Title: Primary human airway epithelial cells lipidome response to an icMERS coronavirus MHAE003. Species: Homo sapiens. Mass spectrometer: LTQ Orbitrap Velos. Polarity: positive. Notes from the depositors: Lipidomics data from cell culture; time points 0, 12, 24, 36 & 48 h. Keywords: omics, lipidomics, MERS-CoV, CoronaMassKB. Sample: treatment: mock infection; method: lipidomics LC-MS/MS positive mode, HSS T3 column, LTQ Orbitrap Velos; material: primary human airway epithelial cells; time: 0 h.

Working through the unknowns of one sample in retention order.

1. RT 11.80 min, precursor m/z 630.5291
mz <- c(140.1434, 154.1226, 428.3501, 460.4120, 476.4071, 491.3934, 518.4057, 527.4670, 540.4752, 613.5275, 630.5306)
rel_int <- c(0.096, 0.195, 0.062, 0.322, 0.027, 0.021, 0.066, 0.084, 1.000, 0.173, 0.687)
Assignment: Likely inorganic or metal-containing ion. This scan alone may not settle the call. Estimated probability 0.71.

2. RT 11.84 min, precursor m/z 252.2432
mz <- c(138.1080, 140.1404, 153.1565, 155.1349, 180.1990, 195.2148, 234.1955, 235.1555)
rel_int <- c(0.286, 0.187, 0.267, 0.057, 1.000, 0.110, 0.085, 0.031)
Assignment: Composition C15H30N3+; not identified further. This scan alone may not settle the call. Some main peaks are unassigned, so the spectrum may be mixed.

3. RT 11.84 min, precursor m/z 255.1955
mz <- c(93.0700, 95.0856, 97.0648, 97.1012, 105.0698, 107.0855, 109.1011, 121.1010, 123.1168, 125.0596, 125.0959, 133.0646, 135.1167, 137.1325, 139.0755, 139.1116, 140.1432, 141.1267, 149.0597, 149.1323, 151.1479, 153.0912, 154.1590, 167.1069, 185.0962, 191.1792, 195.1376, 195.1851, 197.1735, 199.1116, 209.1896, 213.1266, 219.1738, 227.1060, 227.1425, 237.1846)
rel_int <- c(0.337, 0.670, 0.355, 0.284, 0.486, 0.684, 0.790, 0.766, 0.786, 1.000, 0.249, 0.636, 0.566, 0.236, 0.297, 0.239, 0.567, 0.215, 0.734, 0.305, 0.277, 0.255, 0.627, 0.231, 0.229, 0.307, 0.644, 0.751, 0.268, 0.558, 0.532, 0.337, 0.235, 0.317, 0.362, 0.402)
label <- c("C7H9+ (C8H18O3 lost)", "C7H11+ (C8H16O3 lost)", "C6H9O+ (C9H18O2 lost)", "C7H13+ (C8H14O3 lost)", "C8H9+ (C7H18O3 lost)", "C8H11+ (C7H16O3 lost)", "C8H13+ (C7H14O3 lost)", "C9H13+ (C6H14O3 lost)", "C9H15+ (C6H12O3 lost)", "C7H9O2+ (C8H18O lost)", "C8H13O+ (C7H14O2 lost)", "C9H9O+ (C6H18O2 lost)", "C10H15+ (C5H12O3 lost)", "C10H17+ (C5H10O3 lost)", "C8H11O2+ (C7H16O lost)", "C9H15O+ (C6H12O2 lost)", NA, "C9H17O+ (C6H10O2 lost)", NA, "C11H17+ (C4H10O3 lost)", "C11H19+ (C4H8O3 lost)", "C9H13O2+ (C6H14O lost)", NA, "C10H15O2+ (C5H12O lost)", NA, "C14H23+ (CH2O2 + H2O lost)", "C12H19O2+ (C3H8O lost)", NA, NA, NA, "C14H25O+ (CH2O2 lost)", NA, "C15H23O+ (2 H2O lost)", NA, NA, "C15H25O2+ (H2O lost)")
Assignment: Ion C15H27O3+, likely [M+H]+ of C15H26O3; structure open. Estimated probability 0.88.

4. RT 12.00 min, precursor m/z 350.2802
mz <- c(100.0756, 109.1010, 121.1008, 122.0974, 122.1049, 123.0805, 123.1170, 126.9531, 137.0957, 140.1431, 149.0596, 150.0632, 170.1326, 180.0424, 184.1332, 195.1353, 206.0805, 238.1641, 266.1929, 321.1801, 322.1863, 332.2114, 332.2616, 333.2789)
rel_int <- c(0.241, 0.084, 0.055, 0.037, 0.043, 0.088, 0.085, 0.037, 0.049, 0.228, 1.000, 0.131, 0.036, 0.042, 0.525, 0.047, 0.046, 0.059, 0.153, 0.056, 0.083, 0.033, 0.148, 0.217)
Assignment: Fragments with one fitting formula: 140.1431 C9H18N+, 123.1170 C9H15+, 121.1008 C9H13+, 109.1010 C8H13+. No confident formula. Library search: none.

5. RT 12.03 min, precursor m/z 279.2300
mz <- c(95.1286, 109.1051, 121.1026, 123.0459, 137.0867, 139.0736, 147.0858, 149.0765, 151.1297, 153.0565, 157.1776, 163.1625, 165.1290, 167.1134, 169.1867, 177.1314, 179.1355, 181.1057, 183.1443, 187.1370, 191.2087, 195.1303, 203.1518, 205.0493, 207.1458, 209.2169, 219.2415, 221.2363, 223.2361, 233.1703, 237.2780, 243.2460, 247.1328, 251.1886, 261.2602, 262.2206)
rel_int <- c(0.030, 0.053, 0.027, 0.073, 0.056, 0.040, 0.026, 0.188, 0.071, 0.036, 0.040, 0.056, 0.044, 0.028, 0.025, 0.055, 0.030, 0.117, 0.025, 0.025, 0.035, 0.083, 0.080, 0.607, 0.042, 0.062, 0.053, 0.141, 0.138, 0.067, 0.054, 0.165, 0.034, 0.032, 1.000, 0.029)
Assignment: Tentative composition C18H31O2+. This scan alone may not settle the call. Some main peaks are unassigned, so the spectrum may be mixed.

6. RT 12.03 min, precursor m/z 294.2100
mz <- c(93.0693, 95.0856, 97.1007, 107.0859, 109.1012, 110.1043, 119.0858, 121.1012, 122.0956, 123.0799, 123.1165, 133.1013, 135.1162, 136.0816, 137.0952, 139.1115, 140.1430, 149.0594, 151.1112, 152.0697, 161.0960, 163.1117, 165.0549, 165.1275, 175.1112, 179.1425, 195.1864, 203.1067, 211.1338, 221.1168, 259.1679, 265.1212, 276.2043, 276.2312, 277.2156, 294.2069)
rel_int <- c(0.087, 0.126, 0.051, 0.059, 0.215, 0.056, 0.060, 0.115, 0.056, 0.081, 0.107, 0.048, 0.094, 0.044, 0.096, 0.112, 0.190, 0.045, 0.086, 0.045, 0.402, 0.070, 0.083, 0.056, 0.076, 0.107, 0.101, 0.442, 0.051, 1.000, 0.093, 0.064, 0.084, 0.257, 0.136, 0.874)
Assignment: Fragments with one fitting formula: 93.0693 C7H9+. No confident formula. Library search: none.

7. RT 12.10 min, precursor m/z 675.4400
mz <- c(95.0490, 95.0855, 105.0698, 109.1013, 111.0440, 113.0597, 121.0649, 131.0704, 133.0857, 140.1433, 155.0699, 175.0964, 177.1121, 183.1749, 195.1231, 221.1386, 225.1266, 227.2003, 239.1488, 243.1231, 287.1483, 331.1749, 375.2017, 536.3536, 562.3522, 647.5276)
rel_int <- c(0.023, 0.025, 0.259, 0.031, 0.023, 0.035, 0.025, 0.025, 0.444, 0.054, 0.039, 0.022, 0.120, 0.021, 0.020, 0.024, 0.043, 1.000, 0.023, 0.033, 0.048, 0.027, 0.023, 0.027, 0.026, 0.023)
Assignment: Fragments with one fitting formula: 140.1433 C9H18N+, 105.0698 C8H9+. No confident formula. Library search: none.

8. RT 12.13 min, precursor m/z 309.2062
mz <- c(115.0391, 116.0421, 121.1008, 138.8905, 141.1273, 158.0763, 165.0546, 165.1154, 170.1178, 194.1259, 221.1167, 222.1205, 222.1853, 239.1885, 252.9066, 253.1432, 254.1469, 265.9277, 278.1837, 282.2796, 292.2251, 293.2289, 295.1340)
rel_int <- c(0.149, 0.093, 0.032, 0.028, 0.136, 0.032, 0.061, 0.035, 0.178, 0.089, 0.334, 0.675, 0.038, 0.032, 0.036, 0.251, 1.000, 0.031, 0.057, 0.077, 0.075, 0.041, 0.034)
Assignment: Composition C18H29O4+; not identified further. This scan alone may not settle the call. Some main peaks are unassigned, so the spectrum may be mixed.

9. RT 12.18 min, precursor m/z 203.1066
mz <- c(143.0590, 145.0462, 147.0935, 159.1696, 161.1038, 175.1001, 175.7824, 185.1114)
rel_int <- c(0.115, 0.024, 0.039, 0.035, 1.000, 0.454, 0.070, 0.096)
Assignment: Composition C13H15O2+; not identified further. This scan alone may not settle the call. Some main peaks are unassigned, so the spectrum may be mixed.

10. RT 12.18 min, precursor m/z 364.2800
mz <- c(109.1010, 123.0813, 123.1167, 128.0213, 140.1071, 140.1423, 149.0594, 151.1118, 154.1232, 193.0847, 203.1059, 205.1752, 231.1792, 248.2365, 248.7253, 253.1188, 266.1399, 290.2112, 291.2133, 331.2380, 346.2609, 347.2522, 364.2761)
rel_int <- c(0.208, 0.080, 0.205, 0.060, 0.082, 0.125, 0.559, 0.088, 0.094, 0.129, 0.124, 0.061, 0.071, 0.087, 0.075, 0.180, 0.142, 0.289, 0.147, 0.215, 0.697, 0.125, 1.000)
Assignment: Mass differences fit NH3 to 347.2522. Fragments with one fitting formula: 154.1232 C9H16NO+, 140.1423 C9H18N+, 123.1167 C9H15+, 123.0813 C8H11O+, 109.1010 C8H13+. No confident formula. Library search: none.

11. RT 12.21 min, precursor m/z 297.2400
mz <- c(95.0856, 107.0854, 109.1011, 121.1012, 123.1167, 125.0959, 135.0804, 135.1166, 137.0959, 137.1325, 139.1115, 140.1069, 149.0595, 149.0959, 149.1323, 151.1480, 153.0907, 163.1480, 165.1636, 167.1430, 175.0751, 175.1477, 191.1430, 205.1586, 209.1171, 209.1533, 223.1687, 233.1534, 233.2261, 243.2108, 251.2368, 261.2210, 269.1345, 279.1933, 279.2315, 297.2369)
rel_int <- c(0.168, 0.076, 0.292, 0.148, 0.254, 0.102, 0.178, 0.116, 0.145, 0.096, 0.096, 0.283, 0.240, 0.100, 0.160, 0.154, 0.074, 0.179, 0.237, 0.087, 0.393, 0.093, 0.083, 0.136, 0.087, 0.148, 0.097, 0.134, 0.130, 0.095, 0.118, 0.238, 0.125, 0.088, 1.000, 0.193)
label <- c("C7H11+", "C8H11+ (C10H22O3 lost)", "C8H13+ (C10H20O3 lost)", "C9H13+ (C9H20O3 lost)", "C9H15+ (C9H18O3 lost)", "C8H13O+ (C10H20O2 lost)", "C9H11O+ (C9H22O2 lost)", "C10H15+ (C8H18O3 lost)", "C9H13O+ (C9H20O2 lost)", "C10H17+ (C8H16O3 lost)", "C9H15O+ (C9H18O2 lost)", NA, NA, "C10H13O+ (C8H20O2 lost)", "C11H17+ (C7H16O3 lost)", "C11H19+ (C7H14O3 lost)", "C9H13O2+ (C9H20O lost)", "C12H19+ (C6H14O3 lost)", "C12H21+ (C6H12O3 lost)", "C11H19O+ (C7H14O2 lost)", NA, NA, NA, NA, NA, "C13H21O2+ (C5H12O lost)", "C14H23O2+ (C4H10O lost)", NA, "C17H29+ (CH2O2 + H2O lost)", "C18H27+ (3 H2O lost)", "C17H31O+ (CH2O2 lost)", "C18H29O+ (2 H2O lost)", NA, NA, "C18H31O2+ (H2O lost)", NA)
Assignment: Tentative composition C18H33O3+. Estimated probability 0.69.

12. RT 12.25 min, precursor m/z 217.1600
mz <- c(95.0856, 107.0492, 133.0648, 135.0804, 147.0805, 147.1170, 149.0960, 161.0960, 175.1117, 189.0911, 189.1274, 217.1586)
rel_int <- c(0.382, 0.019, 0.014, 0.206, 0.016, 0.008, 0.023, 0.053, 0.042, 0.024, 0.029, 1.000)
label <- c("C7H11+ (C8H10O lost)", "C7H7O+ (C8H14 lost)", NA, "C9H11O+ (C6H10 lost)", "C10H11O+ (C5H10 lost)", NA, "C10H13O+ (C5H8 lost)", "C11H13O+ (C4H8 lost)", "C12H15O+ (C3H6 lost)", NA, "C13H17O+ (C2H4 lost)", "precursor")
Assignment: Ion C15H21O+, likely [M+H]+ of C15H20O; structure open. Estimated probability 0.85.

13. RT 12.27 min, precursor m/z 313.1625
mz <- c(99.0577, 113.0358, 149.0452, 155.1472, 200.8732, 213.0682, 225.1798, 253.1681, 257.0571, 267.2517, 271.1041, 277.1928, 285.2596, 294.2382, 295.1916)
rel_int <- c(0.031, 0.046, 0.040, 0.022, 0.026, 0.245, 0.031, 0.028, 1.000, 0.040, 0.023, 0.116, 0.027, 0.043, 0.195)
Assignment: Tentative composition C14H26NaO6+. This scan alone may not settle the call. Some main peaks are unassigned, so the spectrum may be mixed.

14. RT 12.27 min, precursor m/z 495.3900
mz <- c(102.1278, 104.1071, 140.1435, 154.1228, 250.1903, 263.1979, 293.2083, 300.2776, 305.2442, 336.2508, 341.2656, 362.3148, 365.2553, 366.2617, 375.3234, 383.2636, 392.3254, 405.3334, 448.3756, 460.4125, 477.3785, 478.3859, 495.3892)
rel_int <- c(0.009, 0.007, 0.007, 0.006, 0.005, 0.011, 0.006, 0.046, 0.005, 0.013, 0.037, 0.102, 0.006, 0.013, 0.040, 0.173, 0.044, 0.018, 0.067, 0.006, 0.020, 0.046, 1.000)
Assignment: Mass differences fit H2O to 477.3785. Fragments with one fitting formula: 102.1278 C6H16N+. Candidate ion formulas, none certain: C27H51N4O4+ (score 0.29, explains 98%). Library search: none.

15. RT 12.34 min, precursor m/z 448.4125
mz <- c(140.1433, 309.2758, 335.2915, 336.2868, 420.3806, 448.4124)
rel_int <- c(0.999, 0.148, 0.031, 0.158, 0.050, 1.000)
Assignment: Fragments with one fitting formula: 140.1433 C9H18N+. Candidate ion formulas, none certain: C29H54NO2+ (score 0.41, explains 56%). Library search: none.

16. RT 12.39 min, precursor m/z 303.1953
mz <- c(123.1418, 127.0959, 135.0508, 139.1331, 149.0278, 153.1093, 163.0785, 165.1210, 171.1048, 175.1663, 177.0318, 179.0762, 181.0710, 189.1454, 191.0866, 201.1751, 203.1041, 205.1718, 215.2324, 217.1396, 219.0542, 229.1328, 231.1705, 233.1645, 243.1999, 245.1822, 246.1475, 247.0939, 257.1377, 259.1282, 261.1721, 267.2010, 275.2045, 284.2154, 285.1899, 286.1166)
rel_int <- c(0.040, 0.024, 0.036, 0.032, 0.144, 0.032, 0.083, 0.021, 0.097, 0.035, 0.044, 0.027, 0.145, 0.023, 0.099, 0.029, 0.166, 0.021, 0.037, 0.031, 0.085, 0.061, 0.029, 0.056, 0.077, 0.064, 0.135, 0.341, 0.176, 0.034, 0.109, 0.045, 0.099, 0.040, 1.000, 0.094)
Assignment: Composition C19H27O3+; not identified further. This scan alone may not settle the call. Some main peaks are unassigned, so the spectrum may be mixed.
